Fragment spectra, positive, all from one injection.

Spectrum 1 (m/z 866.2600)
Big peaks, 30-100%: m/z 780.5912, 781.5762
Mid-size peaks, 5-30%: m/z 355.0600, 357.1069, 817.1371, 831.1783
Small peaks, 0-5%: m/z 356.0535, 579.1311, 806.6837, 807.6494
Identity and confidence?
Likely siloxane background ion. A better scan would help confirm this. Estimated probability 0.92. Retention time: 1132 s.

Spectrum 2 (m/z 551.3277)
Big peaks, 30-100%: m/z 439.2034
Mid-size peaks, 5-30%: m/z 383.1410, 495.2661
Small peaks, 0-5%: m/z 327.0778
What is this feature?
[M+H]+ of C34H47O4P; best candidate, uncertain: bis(2,4-ditert-butylphenyl) phenyl phosphate, CC(C)(C)c1ccc(OP(=O)(Oc2ccccc2)Oc2ccc(C(C)(C)C)cc2C(C)(C)C)c(C(C)(C)C)c1. Likely class: Organic phosphoric acids and derivatives. Estimated probability 0.55. Retention time: 898 s.
Peak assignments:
495.2661: C30H40O4P+ loss of C4H8
439.2034: C26H32O4P+
383.1410: C22H24O4P+
Possible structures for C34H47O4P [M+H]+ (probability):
bis(2,4-ditert-butylphenyl) phenyl phosphate, CC(C)(C)c1ccc(OP(=O)(Oc2ccccc2)Oc2ccc(C(C)(C)C)cc2C(C)(C)C)c(C(C)(C)C)c1: 0.55
none of these: 0.45

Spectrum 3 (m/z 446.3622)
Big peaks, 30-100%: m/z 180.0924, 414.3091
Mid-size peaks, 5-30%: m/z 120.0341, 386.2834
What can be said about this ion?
The ion is C28H48NO3+. Likely class: Carboxylic acids and derivatives. A better scan would help confirm this. Estimated probability 0.95. Retention time: 805 s.

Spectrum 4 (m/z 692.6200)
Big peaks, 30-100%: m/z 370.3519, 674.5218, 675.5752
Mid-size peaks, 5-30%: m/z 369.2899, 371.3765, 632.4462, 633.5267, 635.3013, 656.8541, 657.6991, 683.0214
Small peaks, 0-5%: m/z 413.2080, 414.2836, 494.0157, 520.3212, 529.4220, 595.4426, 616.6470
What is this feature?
Tentative composition C43H82NO5+. Retention time: 1686 s.

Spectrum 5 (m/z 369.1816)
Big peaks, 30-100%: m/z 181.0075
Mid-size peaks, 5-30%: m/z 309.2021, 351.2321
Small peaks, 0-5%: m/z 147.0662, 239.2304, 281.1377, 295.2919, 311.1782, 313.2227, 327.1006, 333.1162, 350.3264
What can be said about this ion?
Tentative composition C20H30ClO4+. A better scan would help confirm this. Much of the strong signal is not assigned to this ion. Retention time: 587 s.

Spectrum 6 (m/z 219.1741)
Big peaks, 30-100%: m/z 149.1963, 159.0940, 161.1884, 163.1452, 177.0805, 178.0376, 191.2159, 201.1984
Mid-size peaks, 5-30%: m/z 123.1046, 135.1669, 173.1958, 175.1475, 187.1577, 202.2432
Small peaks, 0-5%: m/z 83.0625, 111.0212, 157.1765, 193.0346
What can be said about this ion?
Tentative composition C15H23O+. A better scan would help confirm this. Much of the strong signal is not assigned to this ion. Retention time: 882 s.

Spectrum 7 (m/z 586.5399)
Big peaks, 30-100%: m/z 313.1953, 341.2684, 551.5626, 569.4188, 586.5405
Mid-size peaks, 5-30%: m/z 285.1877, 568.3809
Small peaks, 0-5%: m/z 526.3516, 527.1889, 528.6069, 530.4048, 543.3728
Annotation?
Tentative composition C35H72NO5+. A better scan would help confirm this. Much of the strong signal is not assigned to this ion. Retention time: 1389 s.

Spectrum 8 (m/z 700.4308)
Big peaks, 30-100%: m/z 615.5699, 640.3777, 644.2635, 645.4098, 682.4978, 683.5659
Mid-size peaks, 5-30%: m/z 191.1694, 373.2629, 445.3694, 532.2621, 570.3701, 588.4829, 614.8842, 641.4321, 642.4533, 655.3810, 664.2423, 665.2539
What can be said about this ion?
Tentative composition C42H58N3O6+. This ion alone may not settle the call. Retention time: 643 s.

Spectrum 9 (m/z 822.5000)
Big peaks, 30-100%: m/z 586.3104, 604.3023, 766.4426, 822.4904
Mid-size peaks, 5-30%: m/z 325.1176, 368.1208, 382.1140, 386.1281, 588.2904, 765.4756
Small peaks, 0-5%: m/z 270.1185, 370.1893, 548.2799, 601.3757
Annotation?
C48H69N3NaO7+; most likely C48H69N3O7 as [M+Na]+. No structure assigned. A better scan would help confirm this. Estimated probability 0.74. Retention time: 817 s.
Peak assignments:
766.4426: C44H61N3NaO7+ loss of C4H8
586.3104: C34H45NNaO6+
Possible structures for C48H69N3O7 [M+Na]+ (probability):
CC(C)(C)c1cc(Cn2c(=O)n(Cc3cc(C(C)(C)C)c(O)c(C(C)(C)C)c3)c(=O)n(Cc3cc(C(C)(C)C)c(O)c(C(C)(C)CO)c3)c2=O)cc(C(C)(C)C)c1O (in silico): 0.05
CC(C)(C)c1cc(Cn2c(=O)n(Cc3cc(C(C)(C)C)c(O)c(C(C)(C)C)c3)c(=O)n(C(O)c3cc(C(C)(C)C)c(O)c(C(C)(C)C)c3)c2=O)cc(C(C)(C)C)c1O (in silico): 0.03
CC(C)(C)c1cc(Cn2c(=O)n(Cc3cc(C(C)(C)C)c(O)c(C(C)(C)C)c3)c(=O)n(Cc3cc(C(C)(C)C)c(O)c(C(C)(C)C)c3O)c2=O)cc(C(C)(C)C)c1O (in silico): 0.03
none of these: 0.89

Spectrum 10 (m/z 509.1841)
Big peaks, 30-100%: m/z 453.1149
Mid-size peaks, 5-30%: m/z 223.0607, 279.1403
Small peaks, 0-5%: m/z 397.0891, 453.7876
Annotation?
Ranked ion formulas (unconfirmed): C28H29O9+, score 0.10. Retention time: 723 s.

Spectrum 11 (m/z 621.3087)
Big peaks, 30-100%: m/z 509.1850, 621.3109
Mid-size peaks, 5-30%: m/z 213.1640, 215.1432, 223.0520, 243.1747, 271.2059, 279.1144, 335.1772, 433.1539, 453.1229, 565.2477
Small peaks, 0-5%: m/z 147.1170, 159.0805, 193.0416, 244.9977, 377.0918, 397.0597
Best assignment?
C33H51O7P2+; most likely C33H50O7P2 as [M+H]+. No structure assigned. Likely class: Benzene and substituted derivatives. A better scan would help confirm this. Estimated probability 0.89. Retention time: 727 s.
Peak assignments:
621.3109: C33H51O7P2+ precursor
565.2477: C29H43O7P2+ loss of C4H8
509.1850: C25H35O7P2+
453.1229: C21H27O7P2+
433.1539: C19H31O7P2+
397.0597: C17H19O7P2+
377.0918: C15H23O7P2+
271.2059: C19H27O+
243.1747: C17H23O+
215.1432: C15H19O+
213.1640: C16H21+
159.0805: C11H11O+
147.1170: C11H15+
Possible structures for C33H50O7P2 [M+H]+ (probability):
CC(C)(C)c1ccc(OP2OCC3(CO2)COP(=O)(Oc2ccc(C(C)(C)C)cc2C(C)(C)C)OC3)c(C(C)(C)C)c1: 0.29
CC(C)(C)c1ccc(OP2(=O)OCC3(CO2)COP(=O)(c2ccc(C(C)(C)C)cc2C(C)(C)C)OC3)c(C(C)(C)C)c1 (in silico): 0.03
none of these: 0.68

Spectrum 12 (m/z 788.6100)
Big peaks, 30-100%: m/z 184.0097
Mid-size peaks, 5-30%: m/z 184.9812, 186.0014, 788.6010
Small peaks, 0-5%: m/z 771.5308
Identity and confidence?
Tentative composition C44H87NO8P+. A better scan would help confirm this. Retention time: 1234 s.

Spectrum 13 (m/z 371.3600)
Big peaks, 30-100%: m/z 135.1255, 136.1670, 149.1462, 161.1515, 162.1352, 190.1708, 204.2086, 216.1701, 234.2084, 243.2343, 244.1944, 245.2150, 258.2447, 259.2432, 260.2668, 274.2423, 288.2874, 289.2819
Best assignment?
Unknown. Retention time: 1683 s.

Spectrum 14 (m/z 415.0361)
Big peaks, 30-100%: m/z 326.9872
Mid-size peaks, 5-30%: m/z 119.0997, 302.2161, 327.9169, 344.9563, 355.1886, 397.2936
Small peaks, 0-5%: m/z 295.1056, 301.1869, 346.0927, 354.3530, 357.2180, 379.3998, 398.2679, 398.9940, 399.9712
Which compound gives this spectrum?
Likely inorganic or metal-containing ion. A better scan would help confirm this. Estimated probability 0.78. Retention time: 1117 s.

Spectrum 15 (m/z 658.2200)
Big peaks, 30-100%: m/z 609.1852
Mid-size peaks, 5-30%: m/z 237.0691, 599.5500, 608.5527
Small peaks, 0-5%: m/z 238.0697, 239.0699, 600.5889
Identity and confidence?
Ranked ion formulas (unconfirmed): C25H40NO19+, score 0.17. Retention time: 991 s.

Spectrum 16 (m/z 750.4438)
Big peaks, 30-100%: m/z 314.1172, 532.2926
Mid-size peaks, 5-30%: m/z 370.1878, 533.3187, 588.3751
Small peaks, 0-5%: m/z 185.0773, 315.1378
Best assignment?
C44H61N3NaO6+; most likely C44H61N3O6 as [M+Na]+. No structure assigned. A better scan would help confirm this. Estimated probability 0.80. Retention time: 668 s.
Peak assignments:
532.2926: C33H39N3NaO2+
370.1878: C22H25N3NaO+
Possible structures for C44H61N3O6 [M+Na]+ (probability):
CC(C)(C)c1cc(Cn2c(=O)n(Cc3cc(C(C)(C)C)c(O)c(C(C)(C)C)c3)c(=O)n(Cc3cc(C(C)(C)C)c(O)c(C(C)(C)C)c3)c2=O)ccc1O: 0.17
none of these: 0.83

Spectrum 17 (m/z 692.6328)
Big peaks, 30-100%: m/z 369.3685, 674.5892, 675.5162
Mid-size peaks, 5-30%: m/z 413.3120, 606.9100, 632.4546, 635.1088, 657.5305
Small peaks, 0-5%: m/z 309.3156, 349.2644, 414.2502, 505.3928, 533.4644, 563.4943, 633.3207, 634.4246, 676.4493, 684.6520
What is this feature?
Tentative composition C47H82NO2+. A better scan would help confirm this. Much of the strong signal is not assigned to this ion. Retention time: 1711 s.

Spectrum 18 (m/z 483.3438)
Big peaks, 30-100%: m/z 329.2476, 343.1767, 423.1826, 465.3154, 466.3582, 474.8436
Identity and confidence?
The ion is C29H48NaO4+. This ion alone may not settle the call. Retention time: 972 s.

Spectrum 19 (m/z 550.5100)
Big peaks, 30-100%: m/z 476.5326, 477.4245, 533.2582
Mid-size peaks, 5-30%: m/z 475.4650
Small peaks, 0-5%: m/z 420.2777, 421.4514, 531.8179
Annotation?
Tentative composition C35H66NO3+. What was isolated is the M+2 isotope of that ion. Retention time: 1398 s.

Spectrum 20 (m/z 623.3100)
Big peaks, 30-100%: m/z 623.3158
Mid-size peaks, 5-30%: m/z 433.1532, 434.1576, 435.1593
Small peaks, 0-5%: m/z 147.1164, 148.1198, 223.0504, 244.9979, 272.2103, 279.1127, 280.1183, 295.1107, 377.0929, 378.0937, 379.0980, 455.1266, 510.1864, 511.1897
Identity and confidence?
Tentative composition C33H51O7P2+. What was isolated is the M+2 isotope of that ion. Retention time: 730 s.

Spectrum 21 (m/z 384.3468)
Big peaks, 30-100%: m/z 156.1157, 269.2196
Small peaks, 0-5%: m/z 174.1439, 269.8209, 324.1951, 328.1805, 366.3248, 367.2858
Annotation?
The ion is C23H46NO3+. A better scan would help confirm this. Estimated probability 0.94. Retention time: 790 s.

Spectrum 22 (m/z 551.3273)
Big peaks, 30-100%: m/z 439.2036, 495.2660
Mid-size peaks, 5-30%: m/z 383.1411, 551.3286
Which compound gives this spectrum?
C34H48O4P+; most likely C34H47O4P as [M+H]+. No structure assigned. Estimated probability 0.75. Retention time: 1264 s.
Peak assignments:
551.3286: C34H48O4P+ precursor
495.2660: C30H40O4P+ loss of C4H8
439.2036: C26H32O4P+
383.1411: C22H24O4P+
Possible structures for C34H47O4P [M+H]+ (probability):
bis(2,4-ditert-butylphenyl) phenyl phosphate, CC(C)(C)c1ccc(OP(=O)(Oc2ccccc2)Oc2ccc(C(C)(C)C)cc2C(C)(C)C)c(C(C)(C)C)c1: 0.28
CC(C)(C)c1ccc(OP(=O)(Oc2ccc(C(C)(C)C)cc2)Oc2ccc(C(C)(C)C)cc2C(C)(C)C)cc1 (in silico): 0.03
none of these: 0.69

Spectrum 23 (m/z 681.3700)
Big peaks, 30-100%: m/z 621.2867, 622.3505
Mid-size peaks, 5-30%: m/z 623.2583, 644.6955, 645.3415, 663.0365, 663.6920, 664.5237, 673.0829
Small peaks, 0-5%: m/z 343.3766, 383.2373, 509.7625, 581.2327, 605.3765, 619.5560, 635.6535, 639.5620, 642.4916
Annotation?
Unassigned. Retention time: 734 s.

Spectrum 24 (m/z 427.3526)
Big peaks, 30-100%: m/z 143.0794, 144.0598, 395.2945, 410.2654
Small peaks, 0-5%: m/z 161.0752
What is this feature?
The ion is C24H47N2O4+. A better scan would help confirm this. Much of the strong signal is not assigned to this ion. Retention time: 599 s.

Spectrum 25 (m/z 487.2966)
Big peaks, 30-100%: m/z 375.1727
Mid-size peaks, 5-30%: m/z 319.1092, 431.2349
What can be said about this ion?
[M+H]+ of C29H43O4P; best candidate, uncertain: CC(C)(C)c1cc2c(c(C(C)(C)C)c1)OP(=O)(O)Oc1c(cc(C(C)(C)C)cc1C(C)(C)C)C2. Likely class: Organic phosphoric acids and derivatives. Estimated probability 0.54. Retention time: 806 s.
Peak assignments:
431.2349: C25H36O4P+ loss of C4H8
375.1727: C21H28O4P+
319.1092: C17H20O4P+
Possible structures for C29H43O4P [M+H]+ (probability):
CC(C)(C)c1cc2c(c(C(C)(C)C)c1)OP(=O)(O)Oc1c(cc(C(C)(C)C)cc1C(C)(C)C)C2: 0.54
CC(C)(C)c1ccc2c(C(C)(C)C)c1Cc1c(C(C)(C)C)ccc(c1C(C)(C)C)OP(=O)(O)O2: 0.04
COP1(=O)Oc2c(cc(C(C)(C)C)cc2C(C)(C)C)-c2cc(C(C)(C)C)cc(C(C)(C)C)c2O1: 0.04
CC(C)(C)c1cc2c(c(C(C)(C)C)c1)Cc1c(cc(C(C)(C)C)cc1C(C)(C)C)OP(=O)(O)O2: 0.04
none of these: 0.34

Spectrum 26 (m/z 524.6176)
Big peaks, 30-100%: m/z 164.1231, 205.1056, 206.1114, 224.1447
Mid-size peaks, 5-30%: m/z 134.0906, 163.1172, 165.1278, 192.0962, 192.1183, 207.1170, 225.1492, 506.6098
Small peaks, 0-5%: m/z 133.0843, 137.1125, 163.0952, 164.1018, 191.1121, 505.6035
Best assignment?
Likely inorganic or metal-containing ion. A better scan would help confirm this. Estimated probability 0.75. Retention time: 705 s.

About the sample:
Organism: Homo sapiens
MS platform: LTQ Velos ETD
Clinical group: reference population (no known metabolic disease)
Method: lipidomics LC-MS/MS positive mode
Material: cerebrospinal fluid
Project: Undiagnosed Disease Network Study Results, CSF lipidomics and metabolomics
